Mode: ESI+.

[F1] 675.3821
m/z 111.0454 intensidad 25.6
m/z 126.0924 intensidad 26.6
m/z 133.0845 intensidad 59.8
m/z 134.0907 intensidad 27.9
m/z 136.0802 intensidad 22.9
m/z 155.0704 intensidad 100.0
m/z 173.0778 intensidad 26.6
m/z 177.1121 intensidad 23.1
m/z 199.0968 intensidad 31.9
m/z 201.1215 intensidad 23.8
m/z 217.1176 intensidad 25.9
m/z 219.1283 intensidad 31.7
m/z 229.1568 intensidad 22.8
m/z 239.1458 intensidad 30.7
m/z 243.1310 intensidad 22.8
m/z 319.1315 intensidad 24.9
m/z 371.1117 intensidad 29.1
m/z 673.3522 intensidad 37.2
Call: Best ion formula, uncertain: C30H59O16+. This scan alone may not settle the call. RT 250 s.

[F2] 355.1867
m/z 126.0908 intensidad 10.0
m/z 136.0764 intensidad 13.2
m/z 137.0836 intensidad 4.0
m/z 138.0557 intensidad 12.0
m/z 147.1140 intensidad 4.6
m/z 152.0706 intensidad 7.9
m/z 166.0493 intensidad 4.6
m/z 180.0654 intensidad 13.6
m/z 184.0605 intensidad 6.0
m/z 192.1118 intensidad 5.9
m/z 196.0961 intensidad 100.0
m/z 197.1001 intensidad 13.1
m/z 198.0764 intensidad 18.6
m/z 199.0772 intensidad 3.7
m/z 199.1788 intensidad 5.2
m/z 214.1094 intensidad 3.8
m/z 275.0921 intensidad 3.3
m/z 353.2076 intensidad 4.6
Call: Small ions: 138.0557 C7H8NO2+, 136.0764 C8H10NO+. RT 250 s.

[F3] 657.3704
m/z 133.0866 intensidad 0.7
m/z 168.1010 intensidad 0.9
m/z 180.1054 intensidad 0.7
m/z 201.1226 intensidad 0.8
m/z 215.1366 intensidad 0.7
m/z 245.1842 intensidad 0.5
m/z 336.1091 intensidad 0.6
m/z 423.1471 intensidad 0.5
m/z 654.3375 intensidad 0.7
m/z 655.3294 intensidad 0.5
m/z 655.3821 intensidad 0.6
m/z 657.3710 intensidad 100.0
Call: Best ion formula, uncertain: C28H58NaO15+. This ion alone may not settle the call. RT 251 s.

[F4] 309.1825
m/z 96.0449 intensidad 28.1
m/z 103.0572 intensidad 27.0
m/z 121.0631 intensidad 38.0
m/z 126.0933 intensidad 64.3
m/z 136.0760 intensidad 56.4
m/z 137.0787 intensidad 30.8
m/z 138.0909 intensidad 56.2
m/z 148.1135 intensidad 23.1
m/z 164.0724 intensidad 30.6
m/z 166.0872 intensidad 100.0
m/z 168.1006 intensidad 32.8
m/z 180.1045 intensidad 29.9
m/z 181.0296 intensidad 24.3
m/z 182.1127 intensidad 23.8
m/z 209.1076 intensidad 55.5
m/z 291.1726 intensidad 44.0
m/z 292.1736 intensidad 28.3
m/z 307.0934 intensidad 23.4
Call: Best ion formula, uncertain: C16H25N2O4+. This scan alone may not settle the call. RT 253 s.

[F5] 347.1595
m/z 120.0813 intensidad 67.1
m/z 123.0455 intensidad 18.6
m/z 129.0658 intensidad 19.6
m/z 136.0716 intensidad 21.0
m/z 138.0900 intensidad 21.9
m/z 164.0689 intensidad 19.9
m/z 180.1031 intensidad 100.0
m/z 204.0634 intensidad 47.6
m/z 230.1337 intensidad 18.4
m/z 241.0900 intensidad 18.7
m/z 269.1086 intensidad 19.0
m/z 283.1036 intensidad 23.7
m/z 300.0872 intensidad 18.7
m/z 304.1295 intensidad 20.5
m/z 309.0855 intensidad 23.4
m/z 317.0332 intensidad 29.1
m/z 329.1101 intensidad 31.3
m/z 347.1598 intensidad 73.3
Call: Small ions: 120.0813 C8H10N+. Possible markers: 120.0813 (phenylalanine immonium). RT 254 s.

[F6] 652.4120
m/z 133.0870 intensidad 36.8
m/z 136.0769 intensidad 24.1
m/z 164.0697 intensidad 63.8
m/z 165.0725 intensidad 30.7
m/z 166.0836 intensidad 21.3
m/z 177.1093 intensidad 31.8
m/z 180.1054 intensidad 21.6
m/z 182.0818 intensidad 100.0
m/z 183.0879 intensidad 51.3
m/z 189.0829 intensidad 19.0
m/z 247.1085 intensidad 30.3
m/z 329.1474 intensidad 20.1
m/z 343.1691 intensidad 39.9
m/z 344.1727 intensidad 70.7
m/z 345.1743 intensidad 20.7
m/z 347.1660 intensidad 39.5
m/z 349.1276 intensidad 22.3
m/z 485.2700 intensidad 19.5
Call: Ion formula C28H62NO15+; adduct and structure open. This scan alone may not settle the call. RT 255 s.

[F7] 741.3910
m/z 129.0999 intensidad 0.9
m/z 130.0872 intensidad 0.8 = C6H12NO2+
m/z 133.0865 intensidad 0.8
m/z 164.0677 intensidad 1.1
m/z 173.0807 intensidad 0.7
m/z 179.1208 intensidad 0.8
m/z 182.0809 intensidad 1.0 = C9H12NO3+
m/z 215.1394 intensidad 0.7 = C10H19N2O3+
m/z 259.1414 intensidad 1.0
m/z 262.1218 intensidad 0.7 = C18H16NO+
m/z 302.1035 intensidad 0.7
m/z 335.1282 intensidad 0.7
m/z 355.0645 intensidad 0.7
m/z 411.1212 intensidad 0.8
m/z 419.1820 intensidad 0.7
m/z 426.1696 intensidad 0.6 = C16H24N7O7+
m/z 721.4120 intensidad 0.7
m/z 741.3911 intensidad 100.0 = C36H53N8O9+ (precursor)
Call: Tentatively CCC(C)C(NC(=O)C1CCCN1C(=O)CNC(=O)C1CCCN1C(=O)C(N)Cc1ccccc1)C(=O)N1CCCC1C(=O)NC(CC(N)=O)C(=O)O or a related isomer (C36H52N8O9, [M+H]+). This scan alone may not settle the call. RT 256 s.
Structure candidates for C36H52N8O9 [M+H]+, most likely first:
  CCC(C)C(NC(=O)C1CCCN1C(=O)CNC(=O)C1CCCN1C(=O)C(N)Cc1ccccc1)C(=O)N1CCCC1C(=O)NC(CC(N)=O)C(=O)O, p=0.60
  something else, p=0.40

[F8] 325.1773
m/z 107.0528 intensidad 3.9
m/z 110.0589 intensidad 2.9
m/z 122.0609 intensidad 4.4 = C7H8NO+
m/z 126.0938 intensidad 5.4
m/z 136.0768 intensidad 59.1
m/z 137.0800 intensidad 5.2
m/z 140.0699 intensidad 3.3
m/z 164.0708 intensidad 100.0 = C9H10NO2+
m/z 165.0716 intensidad 8.8
m/z 165.1020 intensidad 3.0
m/z 180.1017 intensidad 3.9
m/z 182.0821 intensidad 13.0 = C9H12NO3+
m/z 187.1018 intensidad 2.8
m/z 208.0885 intensidad 3.0
m/z 215.1293 intensidad 3.0
m/z 235.0896 intensidad 2.7
m/z 243.0401 intensidad 2.9
m/z 280.0808 intensidad 3.2
Call: Best ion formula, uncertain: C16H25N2O5+. The call may need more than this one scan. RT 256 s.

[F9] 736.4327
m/z 99.0455 intensidad 26.8
m/z 111.0458 intensidad 13.3
m/z 131.0706 intensidad 22.3 = C6H11O3+
m/z 133.0857 intensidad 100.0 = C6H13O3+
m/z 137.0575 intensidad 11.1
m/z 155.0693 intensidad 47.2 = C8H11O3+
m/z 173.0804 intensidad 15.3 = C8H13O4+
m/z 175.0980 intensidad 13.6
m/z 177.1127 intensidad 48.5 = C8H17O4+
m/z 221.1367 intensidad 11.1 = C10H21O5+
m/z 243.1270 intensidad 10.7
m/z 265.1671 intensidad 15.1
m/z 287.1489 intensidad 10.6 = C14H23O6+
m/z 305.1603 intensidad 15.6 = C14H25O7+
m/z 349.1837 intensidad 13.8 = C16H29O8+
m/z 719.4129 intensidad 39.3
m/z 720.4185 intensidad 12.6
m/z 736.4365 intensidad 22.4 = C32H66NO17+ (precursor)
Call: Best ion formula, uncertain: C32H66NO17+. RT 256 s.

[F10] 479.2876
m/z 120.0837 intensidad 52.8
m/z 125.0712 intensidad 100.0 = C6H9N2O+
m/z 136.0753 intensidad 26.5 = C8H10NO+
m/z 137.0661 intensidad 23.6
m/z 141.0695 intensidad 28.3 = C11H9+
m/z 164.0712 intensidad 24.7 = C9H10NO2+
m/z 166.0850 intensidad 32.9 = C9H12NO2+
m/z 168.0624 intensidad 24.9
m/z 168.1018 intensidad 45.4 = C9H14NO2+
m/z 173.1281 intensidad 35.8 = C8H17N2O2+
m/z 180.1017 intensidad 48.8 = C10H14NO2+
m/z 187.1446 intensidad 70.8 = C9H19N2O2+
m/z 215.1021 intensidad 23.4 = C9H15N2O4+
m/z 260.1299 intensidad 54.9
m/z 307.1268 intensidad 23.6 = C15H19N2O5+
m/z 340.2065 intensidad 27.5
m/z 368.1420 intensidad 23.4
m/z 400.2234 intensidad 33.6 = C22H30N3O4+ (loss of C2H9NO2)
Call: Best ion formula, uncertain: C24H39N4O6+. This scan alone may not settle the call. RT 257 s.

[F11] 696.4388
m/z 110.0695 intensidad 17.5
m/z 133.0849 intensidad 100.0 = C6H13O3+ from *CCOCCOCCO
m/z 159.0886 intensidad 15.6
m/z 175.1015 intensidad 25.0
m/z 177.1129 intensidad 47.5 = C8H17O4+ from *CCOCCOCCOCCO
m/z 180.0989 intensidad 18.5
m/z 183.0874 intensidad 11.9 = C6H15O6+
m/z 207.1253 intensidad 13.4
m/z 215.1346 intensidad 11.7
m/z 221.1345 intensidad 22.1
m/z 224.0952 intensidad 11.3
m/z 268.1454 intensidad 12.9
m/z 347.1780 intensidad 14.0 = C27H23+
m/z 397.1828 intensidad 22.5
m/z 679.4136 intensidad 17.2 = C30H63O16+ (loss of NH3)
m/z 681.4393 intensidad 15.7
m/z 694.2975 intensidad 12.0
m/z 696.4446 intensidad 14.4
Call: HO-PEG15-OH, OCCOCCOCCOCCOCCOCCOCCOCCOCCOCCOCCOCCOCCOCCOCCO; C30H62O16, [M+NH4]+. No standard was run. This scan alone may not settle the call. RT 259 s.
Structure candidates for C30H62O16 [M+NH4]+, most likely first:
  HO-PEG15-OH, OCCOCCOCCOCCOCCOCCOCCOCCOCCOCCOCCOCCOCCOCCOCCO, p=0.90
  something else, p=0.10

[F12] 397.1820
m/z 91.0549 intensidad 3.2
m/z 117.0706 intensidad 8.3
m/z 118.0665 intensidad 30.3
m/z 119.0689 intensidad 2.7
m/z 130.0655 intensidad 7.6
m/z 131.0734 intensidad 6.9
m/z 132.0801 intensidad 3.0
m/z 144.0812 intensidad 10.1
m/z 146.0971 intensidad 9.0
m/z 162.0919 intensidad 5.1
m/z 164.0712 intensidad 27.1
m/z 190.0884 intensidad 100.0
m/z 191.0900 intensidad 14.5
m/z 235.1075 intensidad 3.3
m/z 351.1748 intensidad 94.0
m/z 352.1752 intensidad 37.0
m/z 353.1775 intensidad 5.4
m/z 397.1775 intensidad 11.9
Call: Mass differences fit CH2O2 to 351.1748. Small ions: 146.0971 C10H12N+, 144.0812 C10H10N+, 130.0655 C9H8N+, 117.0706 C9H9+. RT 260 s.

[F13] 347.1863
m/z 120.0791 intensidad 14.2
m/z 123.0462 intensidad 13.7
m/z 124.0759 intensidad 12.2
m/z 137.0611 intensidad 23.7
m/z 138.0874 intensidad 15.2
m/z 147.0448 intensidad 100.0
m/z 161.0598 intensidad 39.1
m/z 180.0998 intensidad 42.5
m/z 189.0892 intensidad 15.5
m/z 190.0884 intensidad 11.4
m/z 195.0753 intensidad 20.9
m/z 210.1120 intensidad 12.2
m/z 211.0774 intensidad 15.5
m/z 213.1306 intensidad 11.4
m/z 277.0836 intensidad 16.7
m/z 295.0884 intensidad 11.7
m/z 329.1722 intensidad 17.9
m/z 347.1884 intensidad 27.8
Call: No confident match or formula. RT 261 s.

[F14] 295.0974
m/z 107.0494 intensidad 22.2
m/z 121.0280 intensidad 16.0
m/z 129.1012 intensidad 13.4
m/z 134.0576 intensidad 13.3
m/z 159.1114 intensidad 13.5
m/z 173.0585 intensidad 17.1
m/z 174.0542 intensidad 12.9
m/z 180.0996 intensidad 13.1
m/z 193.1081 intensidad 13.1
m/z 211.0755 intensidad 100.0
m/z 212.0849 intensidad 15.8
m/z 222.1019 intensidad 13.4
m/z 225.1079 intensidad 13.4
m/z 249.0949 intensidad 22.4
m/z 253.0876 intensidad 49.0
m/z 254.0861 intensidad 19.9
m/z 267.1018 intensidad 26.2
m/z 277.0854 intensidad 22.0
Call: Mass differences fit H2O to 277.0854, CO to 267.1018, C2H2O to 253.0876. RT 261 s.

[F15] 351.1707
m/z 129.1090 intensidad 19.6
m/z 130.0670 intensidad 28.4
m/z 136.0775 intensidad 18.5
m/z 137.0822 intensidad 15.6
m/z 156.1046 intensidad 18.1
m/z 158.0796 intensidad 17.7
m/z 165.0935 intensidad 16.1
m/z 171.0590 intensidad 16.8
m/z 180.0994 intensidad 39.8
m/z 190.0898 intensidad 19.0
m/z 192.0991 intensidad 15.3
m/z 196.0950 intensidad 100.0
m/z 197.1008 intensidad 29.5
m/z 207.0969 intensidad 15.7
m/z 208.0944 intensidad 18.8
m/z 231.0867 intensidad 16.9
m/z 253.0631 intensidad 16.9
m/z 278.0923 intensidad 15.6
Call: No annotation. RT 262 s.

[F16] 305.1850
m/z 120.0803 intensidad 14.1 = C8H10N+
m/z 121.0874 intensidad 8.1
m/z 126.0900 intensidad 3.8
m/z 134.0959 intensidad 3.8
m/z 135.1039 intensidad 2.5
m/z 136.0739 intensidad 2.3
m/z 136.1116 intensidad 4.1 = C9H14N+
m/z 138.0912 intensidad 12.9 = C8H12NO+
m/z 139.0916 intensidad 2.1
m/z 162.0891 intensidad 5.9
m/z 180.1008 intensidad 100.0 = C10H14NO2+
m/z 181.1034 intensidad 11.6
m/z 243.1129 intensidad 3.0
m/z 244.1208 intensidad 3.1
m/z 245.1148 intensidad 2.9
m/z 245.1342 intensidad 2.4
m/z 303.1358 intensidad 3.6
Call: Best ion formula, uncertain: C17H25N2O3+. This scan alone may not settle the call. RT 264 s.

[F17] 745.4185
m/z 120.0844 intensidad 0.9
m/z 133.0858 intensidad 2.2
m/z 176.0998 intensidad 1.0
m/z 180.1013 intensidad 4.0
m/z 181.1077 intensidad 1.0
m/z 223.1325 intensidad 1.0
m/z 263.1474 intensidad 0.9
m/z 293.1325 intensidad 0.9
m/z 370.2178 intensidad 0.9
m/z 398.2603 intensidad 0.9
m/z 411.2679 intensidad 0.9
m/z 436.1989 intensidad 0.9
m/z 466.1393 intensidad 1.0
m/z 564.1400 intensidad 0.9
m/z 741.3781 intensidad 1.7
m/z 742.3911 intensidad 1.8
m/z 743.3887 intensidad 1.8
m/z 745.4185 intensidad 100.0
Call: Best ion formula, uncertain: C32H66NaO17+. This ion alone may not settle the call. RT 264 s.

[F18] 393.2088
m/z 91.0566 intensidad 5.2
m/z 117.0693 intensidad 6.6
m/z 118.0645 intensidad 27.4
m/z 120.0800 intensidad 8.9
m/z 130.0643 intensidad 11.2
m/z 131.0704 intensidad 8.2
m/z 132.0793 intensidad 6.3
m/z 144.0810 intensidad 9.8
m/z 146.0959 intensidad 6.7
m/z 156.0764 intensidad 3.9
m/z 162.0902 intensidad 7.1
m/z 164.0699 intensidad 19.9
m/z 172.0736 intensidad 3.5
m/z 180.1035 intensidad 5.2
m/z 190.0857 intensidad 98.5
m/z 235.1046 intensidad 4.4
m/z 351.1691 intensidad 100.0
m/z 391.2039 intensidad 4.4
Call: Best ion formula, uncertain: C16H34NaO9+. This scan alone may not settle the call. Some main peaks are unassigned, so the spectrum may be mixed. RT 265 s.

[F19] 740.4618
m/z 101.0734 intensidad 24.7
m/z 128.0705 intensidad 20.8
m/z 129.0989 intensidad 36.8
m/z 133.0861 intensidad 100.0 = C6H13O3+
m/z 136.0725 intensidad 33.3
m/z 175.0932 intensidad 36.4
m/z 177.1122 intensidad 87.5 = C8H17O4+
m/z 180.1007 intensidad 35.1 = C10H14NO2+
m/z 185.1004 intensidad 22.7
m/z 275.1376 intensidad 20.8
m/z 305.1845 intensidad 23.8
m/z 351.1683 intensidad 23.8
m/z 413.2138 intensidad 21.9
m/z 414.1811 intensidad 22.1
m/z 470.2548 intensidad 20.1
m/z 572.2644 intensidad 21.9
m/z 723.4398 intensidad 49.6 = C32H67O17+ (loss of NH3)
m/z 740.4700 intensidad 33.3 = C32H70NO17+ (precursor)
Call: Best ion formula, uncertain: C32H70NO17+. This scan alone may not settle the call. RT 266 s.

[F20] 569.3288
m/z 101.0714 intensidad 30.3 = C4H9N2O+
m/z 110.0740 intensidad 18.4
m/z 134.0965 intensidad 19.6 = C9H12N+
m/z 166.0897 intensidad 29.0
m/z 171.1077 intensidad 19.2
m/z 171.1494 intensidad 32.0 = C9H19N2O+
m/z 180.1008 intensidad 43.2 = C10H14NO2+
m/z 183.1129 intensidad 37.5 = C9H15N2O2+
m/z 197.1291 intensidad 33.4 = C10H17N2O2+
m/z 199.1456 intensidad 20.4
m/z 211.1096 intensidad 25.1
m/z 215.1405 intensidad 30.2
m/z 228.1290 intensidad 26.6 = C5H18N5O5+
m/z 229.1550 intensidad 24.4 = C11H21N2O3+
m/z 311.1686 intensidad 23.9
m/z 336.1459 intensidad 18.9 = C17H22NO6+
m/z 339.1660 intensidad 100.0 = C15H23N4O5+
m/z 340.1717 intensidad 37.9
Call: Likely formula C26H44N6O8 ([M+H]+, ion C26H45N6O8+). This scan alone may not settle the call. RT 267 s.
Structure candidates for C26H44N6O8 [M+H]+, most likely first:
  CCC(C)C(NC(=O)C(CCC(N)=O)NC(=O)C(NC(=O)C1CCC(=O)N1)C(C)C)C(=O)NC(C(=O)O)C(C)C (in silico), p=0.07
  CC(C)CC(NC(=O)C(CCC(N)=O)NC(=O)C(NC(=O)C1CCC(=O)N1)C(C)C)C(=O)NC(C(=O)O)C(C)C (in silico), p=0.03
  something else, p=0.90

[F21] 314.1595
m/z 126.0916 intensidad 100.0
m/z 152.0689 intensidad 10.3 = C8H10NO2+
m/z 152.1012 intensidad 7.9
m/z 166.1224 intensidad 12.6 = C10H16NO+
m/z 168.1381 intensidad 12.9 = C10H18NO+
m/z 194.1172 intensidad 16.7 = C11H16NO2+
m/z 196.1308 intensidad 35.3
m/z 197.1379 intensidad 8.8
m/z 208.1322 intensidad 26.8 = C12H18NO2+
m/z 211.0755 intensidad 12.3 = C14H11O2+
m/z 224.1289 intensidad 10.8 = C12H18NO3+ (loss of C3H6O3)
m/z 236.1276 intensidad 36.4 = C13H18NO3+ (loss of C2H6O3)
m/z 250.1456 intensidad 12.3
m/z 251.1716 intensidad 9.2
m/z 267.0998 intensidad 8.4
m/z 277.0872 intensidad 8.7
m/z 278.1353 intensidad 10.2
m/z 296.1506 intensidad 9.4 = C15H22NO5+ (loss of H2O)
Call: Ion formula C15H24NO6+; adduct and structure open. This scan alone may not settle the call. RT 268 s.

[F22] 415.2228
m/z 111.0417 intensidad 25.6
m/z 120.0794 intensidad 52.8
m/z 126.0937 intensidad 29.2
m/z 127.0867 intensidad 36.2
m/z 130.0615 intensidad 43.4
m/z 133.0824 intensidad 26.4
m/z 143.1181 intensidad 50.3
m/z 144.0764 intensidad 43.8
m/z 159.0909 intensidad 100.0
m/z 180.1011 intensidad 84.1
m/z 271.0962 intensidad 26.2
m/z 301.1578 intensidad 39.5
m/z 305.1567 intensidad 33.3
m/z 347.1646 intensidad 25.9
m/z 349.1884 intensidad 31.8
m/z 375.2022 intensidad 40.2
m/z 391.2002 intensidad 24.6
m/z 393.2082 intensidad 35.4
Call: Tentative formulas, best first: C23H31N2O5+ (74% of fragment height). RT 269 s.

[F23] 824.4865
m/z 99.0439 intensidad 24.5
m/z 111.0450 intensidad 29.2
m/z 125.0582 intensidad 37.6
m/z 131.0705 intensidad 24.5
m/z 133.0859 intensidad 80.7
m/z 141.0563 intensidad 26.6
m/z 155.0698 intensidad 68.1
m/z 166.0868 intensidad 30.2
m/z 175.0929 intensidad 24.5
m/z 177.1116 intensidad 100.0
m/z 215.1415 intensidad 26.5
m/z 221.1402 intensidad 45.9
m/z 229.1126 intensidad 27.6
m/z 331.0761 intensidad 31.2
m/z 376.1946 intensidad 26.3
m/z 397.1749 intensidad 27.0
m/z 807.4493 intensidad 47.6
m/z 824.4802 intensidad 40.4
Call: Small ions: 111.0450 C6H7O2+. RT 269 s.

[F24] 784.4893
m/z 131.0690 intensidad 16.6 = C6H11O3+
m/z 133.0861 intensidad 100.0 = C6H13O3+ from *CCOCCOCCO
m/z 155.0689 intensidad 14.1 = C8H11O3+
m/z 164.0684 intensidad 23.5
m/z 175.0919 intensidad 15.6
m/z 177.1117 intensidad 50.9 = C8H17O4+ from *CCOCCOCCOCCO
m/z 182.0831 intensidad 14.6
m/z 201.1145 intensidad 14.4
m/z 221.1375 intensidad 13.3 = C10H21O5+ from *CCOCCOCCOCCOCCO
m/z 243.1350 intensidad 12.0
m/z 265.1659 intensidad 15.4
m/z 303.1589 intensidad 13.6 = C18H23O4+
m/z 339.0771 intensidad 12.8
m/z 341.2281 intensidad 12.9 = C26H29+
m/z 459.2627 intensidad 12.9
m/z 490.1785 intensidad 12.5
m/z 767.4633 intensidad 19.8 = C34H71O18+ (loss of NH3)
m/z 784.4942 intensidad 28.1 = C34H74NO18+ (precursor)
Call: [M+NH4]+ of C34H70O18, probably HO-PEG17-OH, OCCOCCOCCOCCOCCOCCOCCOCCOCCOCCOCCOCCOCCOCCOCCOCCOCCO. RT 271 s.
Structure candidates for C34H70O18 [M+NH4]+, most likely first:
  HO-PEG17-OH, OCCOCCOCCOCCOCCOCCOCCOCCOCCOCCOCCOCCOCCOCCOCCOCCOCCO, p=0.83
  something else, p=0.17

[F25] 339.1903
m/z 122.0604 intensidad 2.6
m/z 126.0884 intensidad 2.7
m/z 136.0755 intensidad 54.9 = C8H10NO+
m/z 137.0774 intensidad 4.9
m/z 164.0696 intensidad 100.0 = C9H10NO2+
m/z 165.0725 intensidad 10.2
m/z 180.1017 intensidad 2.4
m/z 182.0797 intensidad 14.7 = C9H12NO3+
m/z 183.0816 intensidad 2.4
Call: Best ion formula, uncertain: C17H27N2O5+. This ion alone may not settle the call. RT 272 s.

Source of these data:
Organisms in the study include: Homo sapiens, Rattus norvegicus
Mass spectrometer: maXis
Preparation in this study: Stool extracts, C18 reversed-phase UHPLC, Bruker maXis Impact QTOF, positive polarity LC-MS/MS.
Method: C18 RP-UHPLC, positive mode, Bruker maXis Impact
Material: stool
Project: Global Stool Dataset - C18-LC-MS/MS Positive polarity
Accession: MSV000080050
